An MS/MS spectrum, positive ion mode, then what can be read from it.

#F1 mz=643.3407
70.0655	479	C4H8N+
72.0812	406	C4H10N+
84.0444	53	C4H6NO+
84.0808	97	C5H10N+
85.8757	37
86.0966	999	C5H12N+
110.0709	58	C5H8N3+
120.0808	178	C8H10N+
129.1022	98	C6H13N2O+
136.0761	78	C8H10NO+
199.1810	47	C11H23N2O+
201.1243	81	C9H17N2O3+
215.1395	68	C10H19N2O3+
240.0859	59	C11H14NO5+
319.1664	46
333.0613	174
482.8322	45
553.4162	46
ID: Tentative composition C32H47N6O8+. Another ion of the same compound would help confirm this. tR 3.5 min.

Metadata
Sample origin: Mus musculus
MS platform: Q Exactive
Sample metadata: method: reverse phase C18, positive ESI, Q Exactive; extract: methanol-water (1:1); material: caecum
Data set: ABX 3D Mouse Plates 1-16
Keywords: 3DMouse
MassIVE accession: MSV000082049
